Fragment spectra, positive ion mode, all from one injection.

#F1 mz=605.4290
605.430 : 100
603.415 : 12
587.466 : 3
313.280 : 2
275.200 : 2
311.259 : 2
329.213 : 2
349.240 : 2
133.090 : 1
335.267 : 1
Tentative composition C30H62NaO10+. A better scan would help confirm this. Observed at 1252 s.

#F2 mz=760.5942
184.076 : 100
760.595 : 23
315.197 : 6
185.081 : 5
Ion C42H83NO8P+, likely [M+H]+ of C42H82NO8P; structure open. Likely class: Glycerophospholipids. Observed at 979 s.

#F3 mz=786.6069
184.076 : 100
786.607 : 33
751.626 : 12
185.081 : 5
Tentative composition C44H85NO8P+. Observed at 1004 s.

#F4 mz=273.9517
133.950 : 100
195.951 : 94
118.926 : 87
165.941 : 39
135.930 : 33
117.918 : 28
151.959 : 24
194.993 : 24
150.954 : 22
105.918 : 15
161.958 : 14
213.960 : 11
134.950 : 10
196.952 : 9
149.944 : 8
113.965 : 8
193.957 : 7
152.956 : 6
Likely inorganic or metal-containing ion. Observed at 290 s.

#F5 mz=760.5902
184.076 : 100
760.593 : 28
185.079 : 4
Ion C42H83NO8P+, likely [M+H]+ of C42H82NO8P; structure open. Likely class: Glycerophospholipids. A better scan would help confirm this. Observed at 1085 s.

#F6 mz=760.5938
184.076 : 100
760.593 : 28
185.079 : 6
Ion C42H83NO8P+, likely [M+H]+ of C42H82NO8P; structure open. Observed at 1160 s.

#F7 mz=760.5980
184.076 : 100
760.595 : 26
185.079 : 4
Ion C42H83NO8P+, likely [M+H]+ of C42H82NO8P; structure open. Likely class: Glycerophospholipids. A better scan would help confirm this. Observed at 1181 s.

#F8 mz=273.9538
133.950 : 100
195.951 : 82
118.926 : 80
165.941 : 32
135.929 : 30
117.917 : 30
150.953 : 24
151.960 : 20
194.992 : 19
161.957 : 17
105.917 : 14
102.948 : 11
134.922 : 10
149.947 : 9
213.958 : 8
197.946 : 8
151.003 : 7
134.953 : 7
Likely inorganic or metal-containing ion. Observed at 285 s.

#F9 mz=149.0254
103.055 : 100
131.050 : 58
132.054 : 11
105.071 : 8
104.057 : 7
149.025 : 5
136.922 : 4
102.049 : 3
Tentative composition C8H5O3+. Much of the strong signal is not assigned to this ion. Observed at 912 s.

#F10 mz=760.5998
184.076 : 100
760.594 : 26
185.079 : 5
A weak lead: SM 36:3;O3, C41H79N2O7P, [M+NH4]+. Observed at 1137 s.

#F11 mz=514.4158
514.416 : 100 [C29H56NO6+ precursor]
236.152 : 16 [C10H22NO5+]
496.403 : 12 [C29H54NO5+]
497.410 : 4
133.087 : 3
327.209 : 3
Tentative composition C29H56NO6+. Observed at 1250 s.

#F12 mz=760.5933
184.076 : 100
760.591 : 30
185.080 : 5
Ion C42H83NO8P+, likely [M+H]+ of C42H82NO8P; structure open. Likely class: Glycerophospholipids. Observed at 1073 s.

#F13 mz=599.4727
581.463 : 100 [C38H61O4+]
599.474 : 50 [C38H63O5+ precursor]
359.299 : 46 [C24H39O2+]
582.467 : 45
567.447 : 37 [C37H59O4+]
291.236 : 28 [C19H31O2+]
549.435 : 22 [C37H57O3+]
527.416 : 20 [C34H55O4+]
147.119 : 17 [C11H15+]
568.451 : 17
487.384 : 16 [C31H51O4+]
360.304 : 14
517.411 : 14 [C36H53O2+]
165.130 : 11 [C11H17O+]
327.273 : 10 [C23H35O+]
329.251 : 10 [C22H33O2+]
383.299 : 10 [C26H39O2+]
535.421 : 10 [C36H55O3+]
Tentative composition C38H63O5+. Observed at 1218 s.

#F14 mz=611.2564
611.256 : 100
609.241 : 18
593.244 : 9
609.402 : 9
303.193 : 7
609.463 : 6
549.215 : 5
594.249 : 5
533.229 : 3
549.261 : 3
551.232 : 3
Precursor loses H2O to 593.244, C2H4O2 to 551.232. Observed at 1243 s.

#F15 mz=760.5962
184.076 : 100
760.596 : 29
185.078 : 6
Likely the lipid PC 34:1 (C42H82NO8P, [M+H]+). Observed at 1110 s.

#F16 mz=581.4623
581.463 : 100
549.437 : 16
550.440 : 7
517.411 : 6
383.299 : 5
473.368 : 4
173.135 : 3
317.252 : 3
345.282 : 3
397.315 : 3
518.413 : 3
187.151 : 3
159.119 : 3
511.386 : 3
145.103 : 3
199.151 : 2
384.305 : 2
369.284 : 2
Precursor loses CH4O to 549.437. Low-mass fragments fit 145.103 C11H13+. Tentative formulas, best first: C38H61O4+ (score 0.41, explains 100%). Observed at 1217 s.

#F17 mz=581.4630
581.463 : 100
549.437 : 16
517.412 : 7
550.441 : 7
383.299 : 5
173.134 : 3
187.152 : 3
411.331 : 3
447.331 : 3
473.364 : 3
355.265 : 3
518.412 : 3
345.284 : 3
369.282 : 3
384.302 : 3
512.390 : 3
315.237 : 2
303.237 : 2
Precursor loses CH4O to 549.437. Observed at 1211 s.

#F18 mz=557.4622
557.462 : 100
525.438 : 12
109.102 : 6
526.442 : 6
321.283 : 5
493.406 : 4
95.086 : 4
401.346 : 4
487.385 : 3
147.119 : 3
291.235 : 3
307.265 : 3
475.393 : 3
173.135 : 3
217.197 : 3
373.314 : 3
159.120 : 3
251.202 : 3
Precursor loses CH4O to 525.438. Low-mass fragments fit 109.102 C8H13+. Tentative formulas, best first: C36H61O4+ (score 0.47, explains 96%). Observed at 1230 s.

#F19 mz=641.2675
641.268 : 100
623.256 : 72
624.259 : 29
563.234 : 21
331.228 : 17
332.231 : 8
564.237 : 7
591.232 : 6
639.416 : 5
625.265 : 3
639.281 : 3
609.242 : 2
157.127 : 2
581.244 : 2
Precursor loses H2O to 623.256. Tentative formulas, best first: C35H37N4O8+ (score 0.20, explains 88%). Observed at 1215 s.

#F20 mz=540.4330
540.433 : 100 [C31H58NO6+ precursor]
340.326 : 93 [C21H42NO2+]
341.330 : 23
123.119 : 11 [C9H15+]
283.268 : 7 [C18H35O2+]
300.295 : 4 [C18H38NO2+]
366.347 : 3
284.270 : 2
342.334 : 2
Ion C31H58NO6+, likely [M+H]+ of C31H57NO6; structure open. Observed at 1091 s.
Candidates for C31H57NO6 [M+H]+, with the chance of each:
CCCCCCCCCCCCCCCC(=O)OCCN1C(C)(C)CC(OC(=O)CCC(=O)O)CC1(C)C (in silico) 0.23
none of these 0.77

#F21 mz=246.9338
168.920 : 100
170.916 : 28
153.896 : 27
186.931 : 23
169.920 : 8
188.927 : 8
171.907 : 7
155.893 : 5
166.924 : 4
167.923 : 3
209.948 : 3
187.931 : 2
Likely inorganic or metal-containing ion. Observed at 239 s.

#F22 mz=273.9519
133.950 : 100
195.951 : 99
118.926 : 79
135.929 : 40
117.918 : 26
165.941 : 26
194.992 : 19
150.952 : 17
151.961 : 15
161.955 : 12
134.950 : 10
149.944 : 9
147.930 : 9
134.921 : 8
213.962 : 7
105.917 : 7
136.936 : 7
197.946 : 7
Likely inorganic or metal-containing ion. Observed at 272 s.

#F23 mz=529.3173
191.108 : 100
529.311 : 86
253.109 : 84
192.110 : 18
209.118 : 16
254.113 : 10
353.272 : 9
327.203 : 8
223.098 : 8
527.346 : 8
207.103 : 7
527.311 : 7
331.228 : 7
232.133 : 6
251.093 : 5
Tentative formulas, best first: C24H50O10P+ (score 0.26, explains 90%). Observed at 1234 s.

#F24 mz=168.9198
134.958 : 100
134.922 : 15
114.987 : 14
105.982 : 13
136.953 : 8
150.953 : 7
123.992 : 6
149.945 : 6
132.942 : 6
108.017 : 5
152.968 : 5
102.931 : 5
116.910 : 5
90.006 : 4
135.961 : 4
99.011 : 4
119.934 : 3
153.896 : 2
Likely inorganic or metal-containing ion. Observed at 243 s.

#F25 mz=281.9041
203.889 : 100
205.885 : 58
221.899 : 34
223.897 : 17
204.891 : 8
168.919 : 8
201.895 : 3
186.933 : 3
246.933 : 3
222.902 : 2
Likely inorganic or metal-containing ion. Observed at 234 s.

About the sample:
Organism or sample type: Desmonostoc sp.
Instrument: impact
Fraction: BA7
Strain: Cc2 (strain 142)
Title: Fractionation of strain 142 and 5
Repository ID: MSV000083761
